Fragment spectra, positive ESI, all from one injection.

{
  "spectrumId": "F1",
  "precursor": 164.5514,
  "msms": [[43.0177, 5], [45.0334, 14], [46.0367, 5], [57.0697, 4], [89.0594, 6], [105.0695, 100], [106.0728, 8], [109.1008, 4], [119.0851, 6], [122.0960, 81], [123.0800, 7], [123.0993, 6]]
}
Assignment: No confident match or formula. Retention time: 9.5 min.

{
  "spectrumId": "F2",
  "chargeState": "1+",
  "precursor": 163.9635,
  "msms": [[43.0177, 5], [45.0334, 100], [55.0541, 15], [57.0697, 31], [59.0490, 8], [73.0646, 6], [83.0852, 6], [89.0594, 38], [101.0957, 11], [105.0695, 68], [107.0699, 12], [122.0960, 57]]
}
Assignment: Unassigned. Retention time: 9.8 min.

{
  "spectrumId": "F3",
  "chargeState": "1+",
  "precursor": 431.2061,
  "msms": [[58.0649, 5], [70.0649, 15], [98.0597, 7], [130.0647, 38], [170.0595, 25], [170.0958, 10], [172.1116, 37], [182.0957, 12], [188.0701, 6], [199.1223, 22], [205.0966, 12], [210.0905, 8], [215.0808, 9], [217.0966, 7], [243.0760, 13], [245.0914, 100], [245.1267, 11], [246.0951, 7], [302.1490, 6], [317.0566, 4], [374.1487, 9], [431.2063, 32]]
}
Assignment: Tentative formulas, best first: C25H27N4O3+, score 0.70. If right, neutral C25H26N4O3, [M+H]+. Assuming C25H27N4O3+: fragment formulas: 374.1487 C22H20N3O3+, 302.1490 C16H20N3O3+, 245.1267 C14H17N2O2+, 245.0914 C13H13N2O3+, 243.0760 C13H11N2O3+, 217.0966 C12H13N2O2+, 215.0808 C12H11N2O2+, 210.0905 C14H12NO+, 205.0966 C11H13N2O2+, 199.1223 C13H15N2+, 188.0701 C11H10NO2+, 182.0957 C13H12N+, 172.1116 C12H14N+, 170.0958 C12H12N+, 170.0595 C11H8NO+, 130.0647 C9H8N+, 98.0597 C5H8NO+, 70.0649 C4H8N+, 58.0649 C3H8N+. Retention time: 9.8 min.

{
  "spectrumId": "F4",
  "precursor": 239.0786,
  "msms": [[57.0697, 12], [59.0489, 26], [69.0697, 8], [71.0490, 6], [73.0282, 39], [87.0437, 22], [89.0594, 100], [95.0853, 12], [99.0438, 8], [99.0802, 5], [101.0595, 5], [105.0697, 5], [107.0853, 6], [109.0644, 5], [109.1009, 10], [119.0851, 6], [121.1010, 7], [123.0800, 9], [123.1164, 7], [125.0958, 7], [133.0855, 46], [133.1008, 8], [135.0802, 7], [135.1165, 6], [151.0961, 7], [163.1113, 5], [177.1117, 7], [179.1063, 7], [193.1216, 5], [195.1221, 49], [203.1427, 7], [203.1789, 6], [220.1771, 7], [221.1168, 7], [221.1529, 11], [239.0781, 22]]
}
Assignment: Fragments with one fitting formula: 151.0961 C6H15O4+, 135.0802 C9H11O+, 133.0855 C6H13O3+, 123.0800 C8H11O+, 119.0851 C9H11+, 109.0644 C7H9O+, 107.0853 C8H11+, 101.0595 C5H9O2+, 99.0802 C6H11O+, 99.0438 C5H7O2+, 89.0594 C4H9O2+, 87.0437 C4H7O2+, 73.0282 C3H5O2+, 71.0490 C4H7O+, 69.0697 C5H9+, 59.0489 C3H7O+, 57.0697 C4H9+. Often a marker: 133.0855 (polyethylene glycol unit), 89.0594 (polyethylene glycol unit); isomers are possible. Retention time: 9.6 min.

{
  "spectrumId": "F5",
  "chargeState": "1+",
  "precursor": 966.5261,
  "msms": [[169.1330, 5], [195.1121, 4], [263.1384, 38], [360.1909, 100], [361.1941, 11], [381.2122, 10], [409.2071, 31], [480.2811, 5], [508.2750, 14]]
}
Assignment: Likely formula C48H71N9O12 ([M+H]+, ion C48H72N9O12+). Retention time: 9.5 min.
Fragment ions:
169.1330: C9H17N2O+
195.1121: C10H15N2O2+
263.1384: C14H19N2O3+

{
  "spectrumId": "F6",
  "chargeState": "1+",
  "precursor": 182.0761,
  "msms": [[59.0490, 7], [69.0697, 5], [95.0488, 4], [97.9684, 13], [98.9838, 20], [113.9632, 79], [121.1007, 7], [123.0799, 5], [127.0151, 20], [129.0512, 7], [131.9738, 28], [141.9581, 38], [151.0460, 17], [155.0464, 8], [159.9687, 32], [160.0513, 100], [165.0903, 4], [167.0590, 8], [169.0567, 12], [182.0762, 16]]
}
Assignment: Fragments with one fitting formula: 123.0799 C8H11O+, 121.1007 C9H13+. Retention time: 9.5 min.

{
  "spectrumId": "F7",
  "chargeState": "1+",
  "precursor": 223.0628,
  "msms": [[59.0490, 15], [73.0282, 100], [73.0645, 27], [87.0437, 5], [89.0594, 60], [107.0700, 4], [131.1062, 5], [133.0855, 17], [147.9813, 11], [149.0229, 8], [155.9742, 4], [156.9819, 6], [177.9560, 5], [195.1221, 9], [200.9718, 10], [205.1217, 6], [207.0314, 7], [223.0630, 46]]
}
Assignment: Fragments with one fitting formula: 133.0855 C6H13O3+, 131.1062 C7H15O2+, 89.0594 C4H9O2+, 73.0645 C4H9O+, 73.0282 C3H5O2+, 59.0490 C3H7O+. Often a marker: 133.0855 (polyethylene glycol unit), 89.0594 (polyethylene glycol unit); isomers are possible. Retention time: 9.8 min.

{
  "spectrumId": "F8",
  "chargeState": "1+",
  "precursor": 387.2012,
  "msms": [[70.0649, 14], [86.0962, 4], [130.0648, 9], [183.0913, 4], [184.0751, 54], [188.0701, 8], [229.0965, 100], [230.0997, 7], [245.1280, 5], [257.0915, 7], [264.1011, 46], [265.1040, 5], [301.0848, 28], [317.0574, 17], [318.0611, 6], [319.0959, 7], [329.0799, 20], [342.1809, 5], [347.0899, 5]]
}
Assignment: Fragments with one fitting formula: 130.0648 C9H8N+, 70.0649 C4H8N+. Tentative formulas, best first: C20H27N4O4+, score 0.46. Retention time: 9.8 min.

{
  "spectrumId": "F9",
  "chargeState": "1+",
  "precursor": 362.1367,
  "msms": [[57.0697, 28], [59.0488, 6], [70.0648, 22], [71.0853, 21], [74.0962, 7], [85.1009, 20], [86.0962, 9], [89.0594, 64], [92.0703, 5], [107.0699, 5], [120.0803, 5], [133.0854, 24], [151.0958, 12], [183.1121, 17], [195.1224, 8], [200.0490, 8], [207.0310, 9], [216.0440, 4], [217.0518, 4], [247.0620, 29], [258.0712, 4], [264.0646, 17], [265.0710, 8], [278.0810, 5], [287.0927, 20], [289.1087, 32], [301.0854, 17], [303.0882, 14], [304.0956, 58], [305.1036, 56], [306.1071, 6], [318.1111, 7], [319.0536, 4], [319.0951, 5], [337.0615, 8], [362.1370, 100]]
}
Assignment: Best ion formula, uncertain: C22H20NO4+. Retention time: 9.6 min.
Fragment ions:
57.0697: C4H9+
59.0488: C3H7O+
70.0648: C4H8N+
71.0853: C5H11+
92.0703: C3H10NO2+
107.0699: C4H11O3+
120.0803: C8H10N+
247.0620: C16H9NO2+•
264.0646: C16H10NO3+ loss of C6H10O
278.0810: C17H12NO3+ loss of C5H8O
287.0927: C19H13NO2+•
289.1087: C19H15NO2+•
301.0854: C20H13O3+ loss of C2H7NO
303.0882: C19H13NO3+•
304.0956: C19H14NO3+ loss of C3H6O
305.1036: C19H15NO3+•
318.1111: C20H16NO3+ loss of C2H4O
319.0951: C20H15O4+ loss of C2H5N
362.1370: precursor

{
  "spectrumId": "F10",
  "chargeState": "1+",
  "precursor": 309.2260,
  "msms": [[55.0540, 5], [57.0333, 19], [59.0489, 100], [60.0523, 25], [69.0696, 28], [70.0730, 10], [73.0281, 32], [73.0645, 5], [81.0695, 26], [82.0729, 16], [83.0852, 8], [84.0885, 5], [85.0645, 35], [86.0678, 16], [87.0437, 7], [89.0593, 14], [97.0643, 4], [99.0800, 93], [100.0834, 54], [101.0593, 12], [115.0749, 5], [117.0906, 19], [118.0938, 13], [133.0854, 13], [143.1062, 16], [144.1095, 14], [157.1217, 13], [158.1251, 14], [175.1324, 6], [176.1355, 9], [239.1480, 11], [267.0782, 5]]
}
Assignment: Likely formula C15H32O6 ([M+H]+, ion C15H33O6+). Class: Organooxygen compounds. Retention time: 9.5 min.
Possible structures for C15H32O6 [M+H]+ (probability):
PPG (5), CC(O)COC(C)COC(C)COC(C)COC(C)CO (0.13)
something else (0.87)
Fragment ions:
55.0540: C4H7+
57.0333: C3H5O+
59.0489: C3H7O+
69.0696: C5H9+
73.0281: C3H5O2+
73.0645: C4H9O+
81.0695: C6H9+
83.0852: C6H11+
85.0645: C5H9O+
87.0437: C4H7O2+
89.0593: C4H9O2+
97.0643: C6H9O+
99.0800: C6H11O+
101.0593: C5H9O2+
115.0749: C6H11O2+
117.0906: C6H13O2+
133.0854: C6H13O3+
143.1062: C8H15O2+
157.1217: C9H17O2+
175.1324: C9H19O3+
239.1480: C10H23O6+ loss of C5H10

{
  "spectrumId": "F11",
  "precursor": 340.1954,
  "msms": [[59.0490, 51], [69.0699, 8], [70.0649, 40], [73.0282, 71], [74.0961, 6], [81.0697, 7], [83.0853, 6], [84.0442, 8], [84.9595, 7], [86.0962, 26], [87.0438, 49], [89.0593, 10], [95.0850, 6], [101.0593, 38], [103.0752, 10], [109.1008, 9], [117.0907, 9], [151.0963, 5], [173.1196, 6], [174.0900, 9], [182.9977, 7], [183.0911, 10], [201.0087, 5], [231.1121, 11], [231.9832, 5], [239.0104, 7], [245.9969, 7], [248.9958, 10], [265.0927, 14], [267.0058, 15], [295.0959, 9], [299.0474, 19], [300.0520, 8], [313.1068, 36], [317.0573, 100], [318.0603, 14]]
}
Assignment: Fragments with one fitting formula: 151.0963 C6H15O4+, 117.0907 C6H13O2+, 109.1008 C8H13+, 103.0752 C5H11O2+, 101.0593 C5H9O2+, 95.0850 C7H11+, 89.0593 C4H9O2+, 87.0438 C4H7O2+, 86.0962 C5H12N+, 84.0442 C4H6NO+, 83.0853 C6H11+, 81.0697 C6H9+, 74.0961 C4H12N+, 73.0282 C3H5O2+, 70.0649 C4H8N+, 69.0699 C5H9+, 59.0490 C3H7O+. Often a marker: 86.0962 (leucine or isoleucine immonium), 70.0649 (proline immonium); isomers are possible. Retention time: 9.8 min.

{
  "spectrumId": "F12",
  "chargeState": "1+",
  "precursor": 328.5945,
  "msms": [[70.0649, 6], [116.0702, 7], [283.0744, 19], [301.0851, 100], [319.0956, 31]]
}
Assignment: Fragments with one fitting formula: 116.0702 C5H10NO2+, 70.0649 C4H8N+. Retention time: 9.6 min.

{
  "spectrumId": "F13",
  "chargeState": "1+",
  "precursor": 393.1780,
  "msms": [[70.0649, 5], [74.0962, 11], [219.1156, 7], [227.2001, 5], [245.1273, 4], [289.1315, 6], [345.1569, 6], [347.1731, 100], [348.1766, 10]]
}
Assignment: Neutral losses: CH2O2 to 347.1731. Fragments with one fitting formula: 74.0962 C4H12N+. Tentative formulas, best first: C15H29N4O6S+, score 0.15. Retention time: 9.5 min.

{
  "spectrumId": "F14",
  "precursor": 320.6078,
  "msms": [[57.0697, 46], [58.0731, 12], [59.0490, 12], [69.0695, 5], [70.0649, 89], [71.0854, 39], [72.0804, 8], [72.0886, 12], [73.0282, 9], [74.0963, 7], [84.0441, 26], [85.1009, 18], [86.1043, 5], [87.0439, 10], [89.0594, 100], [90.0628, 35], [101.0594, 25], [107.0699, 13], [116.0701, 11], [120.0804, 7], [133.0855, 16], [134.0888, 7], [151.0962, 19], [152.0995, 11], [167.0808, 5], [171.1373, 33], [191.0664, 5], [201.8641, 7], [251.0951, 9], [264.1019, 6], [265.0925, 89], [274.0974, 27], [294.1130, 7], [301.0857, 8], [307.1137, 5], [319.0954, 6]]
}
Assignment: Fragments with one fitting formula: 120.0804 C8H10N+, 116.0701 C5H10NO2+, 107.0699 C4H11O3+, 101.0594 C5H9O2+, 89.0594 C4H9O2+, 87.0439 C4H7O2+, 85.1009 C6H13+, 84.0441 C4H6NO+, 74.0963 C4H12N+, 73.0282 C3H5O2+, 72.0804 C4H10N+, 71.0854 C5H11+, 70.0649 C4H8N+, 69.0695 C5H9+, 59.0490 C3H7O+, 57.0697 C4H9+. Often a marker: 89.0594 (polyethylene glycol unit), 84.0441 (glutamate or glutamine fragment), 70.0649 (proline immonium); isomers are possible. Retention time: 9.8 min.

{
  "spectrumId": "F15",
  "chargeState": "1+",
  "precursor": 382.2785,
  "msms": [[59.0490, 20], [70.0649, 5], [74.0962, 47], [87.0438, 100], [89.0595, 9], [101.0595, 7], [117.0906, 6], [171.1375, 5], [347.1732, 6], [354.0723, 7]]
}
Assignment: Best ion formula, uncertain: C18H40NO7+. Retention time: 9.8 min.
Fragment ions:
59.0490: C3H7O+
87.0438: C4H7O2+
89.0595: C4H9O2+
101.0595: C5H9O2+
117.0906: C6H13O2+
171.1375: C10H19O2+

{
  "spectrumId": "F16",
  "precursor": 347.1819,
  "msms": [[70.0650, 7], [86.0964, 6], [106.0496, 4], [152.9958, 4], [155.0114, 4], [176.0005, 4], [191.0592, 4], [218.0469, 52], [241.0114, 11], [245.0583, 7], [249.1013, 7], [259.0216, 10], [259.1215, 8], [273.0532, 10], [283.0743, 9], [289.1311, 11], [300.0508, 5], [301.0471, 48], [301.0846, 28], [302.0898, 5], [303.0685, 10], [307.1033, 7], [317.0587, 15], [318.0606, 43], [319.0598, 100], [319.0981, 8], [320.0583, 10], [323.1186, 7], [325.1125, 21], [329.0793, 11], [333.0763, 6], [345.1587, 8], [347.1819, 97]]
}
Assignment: Best ion formula, uncertain: C15H32KO6+. Another ion of the same compound would help confirm this. Much of the strong signal is not assigned to this ion. Retention time: 9.5 min.

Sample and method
Species: Archangium primigenium
MS platform: Orbitrap Fusion
Run details: method: Orbitrap Fusion
Dataset: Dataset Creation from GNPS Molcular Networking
Keywords: Archangium
